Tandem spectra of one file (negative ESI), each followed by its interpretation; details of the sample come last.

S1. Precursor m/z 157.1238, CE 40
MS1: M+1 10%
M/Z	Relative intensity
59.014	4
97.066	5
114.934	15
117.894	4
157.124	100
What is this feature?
C9H17O2-; most likely C9H18O2 as [M-H]-. No structure assigned. Observed at 16.3 min.

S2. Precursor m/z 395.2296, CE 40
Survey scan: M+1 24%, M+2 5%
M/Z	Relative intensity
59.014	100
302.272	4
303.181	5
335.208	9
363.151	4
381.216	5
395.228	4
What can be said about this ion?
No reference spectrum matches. Formula candidates: C18H35O9- 0.76. Assuming C18H35O9-: peaks explained: 335.208 C16H31O7-, 59.014 C2H3O2-. Observed at 16.2 min.

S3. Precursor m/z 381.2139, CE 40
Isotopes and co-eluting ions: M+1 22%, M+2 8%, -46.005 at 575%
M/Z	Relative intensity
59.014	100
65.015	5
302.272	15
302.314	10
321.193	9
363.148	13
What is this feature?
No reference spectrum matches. Formula candidates: C17H33O9- 0.53. Assuming C17H33O9-: assigned ions: 321.193 C15H29O7-, 59.014 C2H3O2-. Observed at 16.2 min.

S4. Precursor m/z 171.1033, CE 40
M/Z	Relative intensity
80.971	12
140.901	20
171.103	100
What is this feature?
The ion is C9H15O3-. A better scan would help confirm this. The spectrum may be mixed. Observed at 16.3 min.

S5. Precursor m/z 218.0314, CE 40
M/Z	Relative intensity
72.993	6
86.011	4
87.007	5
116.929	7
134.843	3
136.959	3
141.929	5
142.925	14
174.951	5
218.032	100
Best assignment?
Reads as inorganic or metal-containing ion. A better scan would help confirm this. Observed at 16.3 min.

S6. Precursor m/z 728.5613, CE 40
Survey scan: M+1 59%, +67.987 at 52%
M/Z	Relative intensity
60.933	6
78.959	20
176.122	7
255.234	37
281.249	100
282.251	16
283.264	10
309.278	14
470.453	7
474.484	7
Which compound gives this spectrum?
C41H79NO7P-; most likely C41H80NO7P as [M-H]-. No structure assigned. Class: Glycerophospholipids. Observed at 16.3 min.
Peaks:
  78.959 O3P-
  255.234 C16H31O2-
  281.249 C18H33O2-
  283.264 C18H35O2-

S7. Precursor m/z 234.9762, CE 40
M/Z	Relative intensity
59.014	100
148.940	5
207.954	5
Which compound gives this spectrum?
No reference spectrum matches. Formula candidates: C6H4ClN2O6- 0.13. Observed at 16.2 min.

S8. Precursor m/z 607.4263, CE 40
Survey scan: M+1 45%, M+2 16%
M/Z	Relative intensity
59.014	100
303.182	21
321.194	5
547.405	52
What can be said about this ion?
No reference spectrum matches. No formula scored well. Mass differences fit C2H4O2 to 547.405. Observed at 16.3 min.

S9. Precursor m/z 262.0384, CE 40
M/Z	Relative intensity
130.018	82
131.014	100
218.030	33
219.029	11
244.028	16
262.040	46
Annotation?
Reads as metal adduct ion. Observed at 16.2 min.

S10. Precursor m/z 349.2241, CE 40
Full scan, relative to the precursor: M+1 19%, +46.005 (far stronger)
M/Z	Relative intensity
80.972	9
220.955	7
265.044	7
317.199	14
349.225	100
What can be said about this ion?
Best ion formula, uncertain: C17H33O7-. Observed at 16.3 min.

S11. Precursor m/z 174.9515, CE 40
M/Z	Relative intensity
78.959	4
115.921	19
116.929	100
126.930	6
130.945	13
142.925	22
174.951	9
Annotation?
Reads as inorganic or metal-containing ion. The spectrum may be mixed. Observed at 16.1 min.

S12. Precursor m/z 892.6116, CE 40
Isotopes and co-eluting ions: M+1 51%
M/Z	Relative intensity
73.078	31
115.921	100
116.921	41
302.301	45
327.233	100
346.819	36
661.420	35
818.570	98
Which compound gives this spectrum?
The ion is C50H87NO10P-. A better scan would help confirm this. Observed at 16.2 min.

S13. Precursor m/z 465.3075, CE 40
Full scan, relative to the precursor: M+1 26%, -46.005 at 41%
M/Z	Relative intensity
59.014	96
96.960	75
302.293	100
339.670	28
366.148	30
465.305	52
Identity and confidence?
Best ion formula, uncertain: C27H45O4S-. Class: Steroids and steroid derivatives. A better scan would help confirm this. Observed at 16.2 min.
Peaks:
  59.014 C2H3O2-
  96.960 HO4S-
  465.305 C27H45O4S- (precursor)

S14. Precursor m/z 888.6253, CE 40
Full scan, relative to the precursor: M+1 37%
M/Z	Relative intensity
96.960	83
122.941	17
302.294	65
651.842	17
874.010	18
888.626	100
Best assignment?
A weak lead: SHexCer 42:2;O2, C48H91NO11S, [M-H]-. Observed at 16.3 min.

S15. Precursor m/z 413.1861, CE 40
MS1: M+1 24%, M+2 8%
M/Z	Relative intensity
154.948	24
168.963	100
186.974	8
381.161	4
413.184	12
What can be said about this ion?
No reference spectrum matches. Formula candidates: C17H33O9S- 0.18. Observed at 16.2 min.

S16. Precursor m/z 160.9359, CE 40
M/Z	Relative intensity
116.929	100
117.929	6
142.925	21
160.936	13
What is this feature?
Reads as inorganic or metal-containing ion. Observed at 16.1 min.

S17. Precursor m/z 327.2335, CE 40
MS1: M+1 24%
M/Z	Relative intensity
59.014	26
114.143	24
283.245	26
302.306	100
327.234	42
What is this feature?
Best ion formula, uncertain: C22H31O2-. May be an in-source fragment. Observed at 16.3 min.

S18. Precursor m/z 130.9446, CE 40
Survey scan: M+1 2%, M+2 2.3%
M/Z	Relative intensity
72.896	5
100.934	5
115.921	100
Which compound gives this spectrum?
Reads as inorganic or metal-containing ion. A better scan would help confirm this. Observed at 16.2 min.

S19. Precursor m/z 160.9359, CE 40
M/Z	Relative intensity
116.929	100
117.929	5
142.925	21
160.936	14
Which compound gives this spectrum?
Reads as inorganic or metal-containing ion. Observed at 16.3 min.

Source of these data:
Sample origin: Mus musculus
MS platform: Thermo Q Exactive HF hybrid Orbitrap
Preparation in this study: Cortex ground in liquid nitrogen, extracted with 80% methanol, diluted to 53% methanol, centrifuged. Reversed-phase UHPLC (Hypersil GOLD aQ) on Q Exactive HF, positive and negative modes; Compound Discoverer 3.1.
This injection: genotype: FMR1 knockout; material: anterior cingulate cortex; chromatography: Reversed phase; Thermo Hypersil GOLD aQ (100 x 2.1mm,1.9um); treatment: KO; sample source: Anterior Cingulate Cortex
Data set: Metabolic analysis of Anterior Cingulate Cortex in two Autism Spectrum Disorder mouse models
